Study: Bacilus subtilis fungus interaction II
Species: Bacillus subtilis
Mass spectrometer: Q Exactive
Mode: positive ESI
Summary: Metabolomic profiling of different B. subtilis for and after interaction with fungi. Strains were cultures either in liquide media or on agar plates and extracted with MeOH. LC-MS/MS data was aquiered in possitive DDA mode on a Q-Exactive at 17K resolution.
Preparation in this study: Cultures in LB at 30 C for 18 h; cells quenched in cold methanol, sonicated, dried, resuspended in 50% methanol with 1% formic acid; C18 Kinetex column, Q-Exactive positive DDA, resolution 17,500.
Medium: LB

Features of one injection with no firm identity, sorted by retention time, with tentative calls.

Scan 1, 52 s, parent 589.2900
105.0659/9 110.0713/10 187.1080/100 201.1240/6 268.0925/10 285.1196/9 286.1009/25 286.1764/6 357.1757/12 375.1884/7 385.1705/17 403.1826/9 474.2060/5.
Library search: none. No formula scored well. Fragments with one fitting formula: 110.0713 C5H8N3+, 105.0659 C3H9N2O2+.

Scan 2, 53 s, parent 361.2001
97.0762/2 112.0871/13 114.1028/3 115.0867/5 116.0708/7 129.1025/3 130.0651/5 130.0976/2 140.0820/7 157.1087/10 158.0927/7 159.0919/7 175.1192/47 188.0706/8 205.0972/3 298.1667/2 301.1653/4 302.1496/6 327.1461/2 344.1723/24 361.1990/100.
Tentatively N=C(N)NCCCC(N)C(=O)NC(Cc1c[nH]c2ccccc12)C(=O)O or a related isomer (C17H24N6O3, [M+H]+).
Structure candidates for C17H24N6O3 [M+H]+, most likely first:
- N=C(N)NCCCC(N)C(=O)NC(Cc1c[nH]c2ccccc12)C(=O)O 0.57
- NC(N)=NCCCC(N)C(=O)OC(=O)C(N)Cc1c[nH]c2ccccc12 0.05
- not listed 0.38
Peak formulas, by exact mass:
- m/z 97.0762 C5H9N2+
- m/z 112.0871 C5H10N3+
- m/z 114.1028 C5H12N3+
- m/z 115.0867 C5H11N2O+
- m/z 116.0708 C5H10NO2+
- m/z 129.1025 C6H13N2O+
- m/z 130.0651 C9H8N+
- m/z 130.0976 C5H12N3O+
- m/z 140.0820 C6H10N3O+
- m/z 157.1087 C6H13N4O+
- m/z 158.0927 C6H12N3O2+
- m/z 159.0919 C10H11N2+
- m/z 175.1192 C6H15N4O2+
- m/z 188.0706 C11H10NO2+
- m/z 205.0972 C11H13N2O2+
- m/z 298.1667 C16H20N5O+ (loss of CH5NO2)
- m/z 301.1653 C16H21N4O2+ (loss of CH4N2O)
- m/z 302.1496 C16H20N3O3+ (loss of CH5N3)
- m/z 344.1723 C17H22N5O3+ (loss of NH3)
- m/z 361.1990 C17H25N6O3+ (precursor)

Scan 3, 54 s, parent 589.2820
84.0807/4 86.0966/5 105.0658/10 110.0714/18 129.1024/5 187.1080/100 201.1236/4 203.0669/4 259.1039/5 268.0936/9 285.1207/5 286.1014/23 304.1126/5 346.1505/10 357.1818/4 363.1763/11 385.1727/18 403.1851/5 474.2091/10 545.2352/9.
C24H41N6O11+; most likely C24H40N6O11 as [M+H]+. No structure assigned. A better scan would help confirm this.
Peak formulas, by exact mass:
- m/z 84.0807 C5H10N+
- m/z 86.0966 C5H12N+
- m/z 105.0658 C3H9N2O2+
- m/z 110.0714 C5H8N3+
- m/z 129.1024 C6H13N2O+
- m/z 187.1080 C8H15N2O3+
- m/z 201.1236 C9H17N2O3+
- m/z 259.1039 C9H15N4O5+
- m/z 268.0936 C11H14N3O5+
- m/z 285.1207 C11H17N4O5+
- m/z 346.1505 C15H24NO8+
- m/z 385.1727 C16H25N4O7+
- m/z 474.2091 C20H32N3O10+

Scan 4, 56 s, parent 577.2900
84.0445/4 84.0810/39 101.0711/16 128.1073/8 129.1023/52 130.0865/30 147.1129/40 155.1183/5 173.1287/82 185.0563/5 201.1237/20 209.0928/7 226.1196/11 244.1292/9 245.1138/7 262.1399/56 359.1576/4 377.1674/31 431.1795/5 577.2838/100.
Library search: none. No formula scored well. Fragments with one fitting formula: 173.1287 C8H17N2O2+, 155.1183 C8H15N2O+, 147.1129 C6H15N2O2+, 130.0865 C6H12NO2+, 129.1023 C6H13N2O+, 128.1073 C7H14NO+, 101.0711 C4H9N2O+, 84.0810 C5H10N+, 84.0445 C4H6NO+.

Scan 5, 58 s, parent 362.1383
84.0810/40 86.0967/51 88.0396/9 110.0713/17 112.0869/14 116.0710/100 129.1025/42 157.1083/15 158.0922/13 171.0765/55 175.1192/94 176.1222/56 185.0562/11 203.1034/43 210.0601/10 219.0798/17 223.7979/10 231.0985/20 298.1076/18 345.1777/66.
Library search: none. No formula scored well. Fragments with one fitting formula: 171.0765 C7H11N2O3+, 158.0922 C6H12N3O2+, 157.1083 C6H13N4O+, 129.1025 C6H13N2O+, 116.0710 C5H10NO2+, 112.0869 C5H10N3+, 110.0713 C5H8N3+, 88.0396 C3H6NO2+, 86.0967 C5H12N+, 84.0810 C5H10N+.

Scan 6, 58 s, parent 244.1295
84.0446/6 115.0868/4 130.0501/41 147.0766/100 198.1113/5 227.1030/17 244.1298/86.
Tentatively Pro-Gln, NC(=O)CCC(NC(=O)C1CCCN1)C(=O)O or a related isomer (C10H17N3O4, [M+H]+). Class: Carboxylic acids and derivatives.
Structure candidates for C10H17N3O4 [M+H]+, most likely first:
- Pro-Gln, NC(=O)CCC(NC(=O)C1CCCN1)C(=O)O 0.67
- not listed 0.33
Peak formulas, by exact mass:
- m/z 84.0446 C4H6NO+
- m/z 115.0868 C5H11N2O+
- m/z 130.0501 C5H8NO3+
- m/z 147.0766 C5H11N2O3+ (loss of C5H7NO)
- m/z 227.1030 C10H15N2O4+ (loss of NH3)
- m/z 244.1298 C10H18N3O4+ (precursor)

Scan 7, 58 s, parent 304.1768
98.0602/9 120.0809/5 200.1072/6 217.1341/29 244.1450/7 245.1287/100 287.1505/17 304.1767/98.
[M+H]+ of C15H21N5O2; probably N=C(N)NCCCC1NC(=O)C(Cc2ccccc2)NC1=O or a near isomer. Class: Carboxylic acids and derivatives.
Structure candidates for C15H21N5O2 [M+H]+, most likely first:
- N=C(N)NCCCC1NC(=O)C(Cc2ccccc2)NC1=O 0.75
- not listed 0.25
Peak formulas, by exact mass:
- m/z 98.0602 C5H8NO+
- m/z 120.0809 C8H10N+
- m/z 200.1072 C13H14NO+
- m/z 217.1341 C13H17N2O+ (loss of C2H5N3O)
- m/z 244.1450 C14H18N3O+ (loss of CH4N2O)
- m/z 245.1287 C14H17N2O2+ (loss of CH5N3)
- m/z 287.1505 C15H19N4O2+ (loss of NH3)
- m/z 304.1767 C15H22N5O2+ (precursor)

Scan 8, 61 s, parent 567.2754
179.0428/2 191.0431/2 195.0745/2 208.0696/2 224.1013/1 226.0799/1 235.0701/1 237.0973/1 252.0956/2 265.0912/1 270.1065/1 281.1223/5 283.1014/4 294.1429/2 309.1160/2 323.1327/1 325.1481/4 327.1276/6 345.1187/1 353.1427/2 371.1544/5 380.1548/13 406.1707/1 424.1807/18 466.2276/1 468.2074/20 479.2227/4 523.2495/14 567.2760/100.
C23H40N6NaO9+; most likely C23H40N6O9 as [M+Na]+. No structure assigned.
Structure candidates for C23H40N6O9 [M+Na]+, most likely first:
- CC(C)C(NC(=O)C1CCCN1C(=O)C(NC(=O)C(CCC(N)=O)NC(=O)C(N)C(C)O)C(C)O)C(=O)O (in silico) 0.18
- not listed 0.82
Peak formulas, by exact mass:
- m/z 179.0428 C6H8N2NaO3+
- m/z 191.0431 C7H8N2NaO3+
- m/z 195.0745 C7H12N2NaO3+
- m/z 208.0696 C7H11N3NaO3+
- m/z 224.1013 C8H15N3NaO3+
- m/z 226.0799 C7H13N3NaO4+
- m/z 237.0973 C9H17O7+
- m/z 252.0956 C9H15N3NaO4+
- m/z 270.1065 C9H17N3NaO5+
- m/z 294.1429 C12H21N3NaO4+
- m/z 371.1544 C13H24N4NaO7+
- m/z 380.1548 C14H23N5NaO6+
- m/z 406.1707 C16H25N5NaO6+
- m/z 424.1807 C16H27N5NaO7+
- m/z 466.2276 C19H33N5NaO7+
- m/z 479.2227 C19H32N6NaO7+ (loss of C4H8O2)
- m/z 567.2760 C23H40N6NaO9+ (precursor)

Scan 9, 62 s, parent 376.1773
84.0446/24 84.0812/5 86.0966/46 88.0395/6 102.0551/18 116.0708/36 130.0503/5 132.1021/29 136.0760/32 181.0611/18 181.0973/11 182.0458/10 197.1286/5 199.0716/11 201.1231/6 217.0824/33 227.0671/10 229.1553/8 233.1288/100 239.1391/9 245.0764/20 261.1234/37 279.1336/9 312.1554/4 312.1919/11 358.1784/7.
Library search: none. No formula scored well. Fragments with one fitting formula: 136.0760 C8H10NO+, 132.1021 C6H14NO2+, 116.0708 C5H10NO2+, 102.0551 C4H8NO2+, 88.0395 C3H6NO2+, 86.0966 C5H12N+, 84.0446 C4H6NO+.

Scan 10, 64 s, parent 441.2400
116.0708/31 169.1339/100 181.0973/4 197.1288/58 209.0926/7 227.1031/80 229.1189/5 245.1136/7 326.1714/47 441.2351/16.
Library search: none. Candidate ion formulas, none certain: C22H37N2O5S+ 0.09. Fragments with one fitting formula: 169.1339 C9H17N2O+, 116.0708 C5H10NO2+.

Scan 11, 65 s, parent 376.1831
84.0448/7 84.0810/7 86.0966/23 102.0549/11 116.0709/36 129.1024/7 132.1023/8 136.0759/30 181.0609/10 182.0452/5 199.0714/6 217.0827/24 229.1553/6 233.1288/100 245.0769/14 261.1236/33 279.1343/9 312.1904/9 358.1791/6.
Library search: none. Candidate ion formulas, none certain: C14H26N5O7+ 0.11. Fragments with one fitting formula: 136.0759 C8H10NO+, 132.1023 C6H14NO2+, 129.1024 C6H13N2O+, 116.0709 C5H10NO2+, 102.0549 C4H8NO2+, 86.0966 C5H12N+, 84.0810 C5H10N+, 84.0448 C4H6NO+.

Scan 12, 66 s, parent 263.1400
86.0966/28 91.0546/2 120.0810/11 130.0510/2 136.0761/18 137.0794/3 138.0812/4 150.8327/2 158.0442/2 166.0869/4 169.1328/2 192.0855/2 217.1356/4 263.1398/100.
C14H19N2O3+; most likely C14H18N2O3 as [M+H]+. No structure assigned.
Peak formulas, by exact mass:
- m/z 86.0966 C5H12N+
- m/z 91.0546 C7H7+
- m/z 120.0810 C8H10N+
- m/z 130.0510 C5H8NO3+
- m/z 136.0761 C8H10NO+
- m/z 166.0869 C9H12NO2+ (loss of C5H7NO)
- m/z 263.1398 C14H19N2O3+ (precursor)

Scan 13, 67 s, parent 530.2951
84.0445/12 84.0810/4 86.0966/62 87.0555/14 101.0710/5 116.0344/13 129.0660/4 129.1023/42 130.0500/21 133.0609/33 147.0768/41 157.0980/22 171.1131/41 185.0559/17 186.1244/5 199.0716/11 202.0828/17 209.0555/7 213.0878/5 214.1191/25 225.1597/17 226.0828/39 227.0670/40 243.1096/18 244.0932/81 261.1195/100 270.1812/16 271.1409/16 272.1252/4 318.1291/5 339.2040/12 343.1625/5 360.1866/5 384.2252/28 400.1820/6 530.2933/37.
Tentatively CCC(C)C(N)C(=O)NCC(=O)NC(C(=O)NC(CC(N)=O)C(=O)NC(CCC(N)=O)C(=O)O)C(C)C or a related isomer (C22H39N7O8, [M+H]+). Class: Polypeptides.
Structure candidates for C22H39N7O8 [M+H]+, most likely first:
- CCC(C)C(N)C(=O)NCC(=O)NC(C(=O)NC(CC(N)=O)C(=O)NC(CCC(N)=O)C(=O)O)C(C)C 0.11
- CC(C)CC(N)C(=O)NCC(=O)NC(C(=O)NC(CC(N)=O)C(=O)NC(CCC(N)=O)C(=O)O)C(C)C (in silico) 0.03
- not listed 0.86
Peak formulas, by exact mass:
- m/z 84.0445 C4H6NO+
- m/z 84.0810 C5H10N+
- m/z 86.0966 C5H12N+
- m/z 87.0555 C3H7N2O+
- m/z 101.0710 C4H9N2O+
- m/z 116.0344 C4H6NO3+
- m/z 129.0660 C5H9N2O2+
- m/z 129.1023 C6H13N2O+
- m/z 130.0500 C5H8NO3+
- m/z 133.0609 C4H9N2O3+
- m/z 147.0768 C5H11N2O3+
- m/z 157.0980 C7H13N2O2+
- m/z 171.1131 C8H15N2O2+
- m/z 185.0559 C7H9N2O4+
- m/z 186.1244 C8H16N3O2+
- m/z 199.0716 C8H11N2O4+
- m/z 202.0828 C7H12N3O4+
- m/z 209.0555 C9H9N2O4+
- m/z 214.1191 C9H16N3O3+
- m/z 225.1597 C12H21N2O2+
- m/z 226.0828 C9H12N3O4+
- m/z 243.1096 C9H15N4O4+
- m/z 244.0932 C9H14N3O5+
- m/z 261.1195 C9H17N4O5+
- m/z 270.1812 C13H24N3O3+
- m/z 271.1409 C11H19N4O4+
- m/z 318.1291 C12H20N3O7+
- m/z 339.2040 C16H27N4O4+
- m/z 343.1625 C14H23N4O6+
- m/z 360.1866 C14H26N5O6+
- m/z 384.2252 C17H30N5O5+
- m/z 400.1820 C16H26N5O7+
- m/z 530.2933 C22H40N7O8+ (precursor)

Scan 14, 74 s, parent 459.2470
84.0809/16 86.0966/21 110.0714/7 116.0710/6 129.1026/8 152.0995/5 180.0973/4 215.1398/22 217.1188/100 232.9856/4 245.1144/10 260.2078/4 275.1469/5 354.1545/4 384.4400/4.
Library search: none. No formula scored well. Fragments with one fitting formula: 129.1026 C6H13N2O+, 116.0710 C5H10NO2+, 110.0714 C5H8N3+, 86.0966 C5H12N+, 84.0809 C5H10N+.

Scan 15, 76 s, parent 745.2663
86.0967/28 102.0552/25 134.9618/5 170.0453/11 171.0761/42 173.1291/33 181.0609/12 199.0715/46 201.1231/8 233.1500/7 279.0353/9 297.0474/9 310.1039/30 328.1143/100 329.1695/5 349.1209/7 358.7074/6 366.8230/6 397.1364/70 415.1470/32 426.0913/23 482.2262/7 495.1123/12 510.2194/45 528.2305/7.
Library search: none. Candidate ion formulas, none certain: C32H45N2O18+ 0.15. Fragments with one fitting formula: 173.1291 C8H17N2O2+, 171.0761 C7H11N2O3+, 102.0552 C4H8NO2+, 86.0967 C5H12N+.
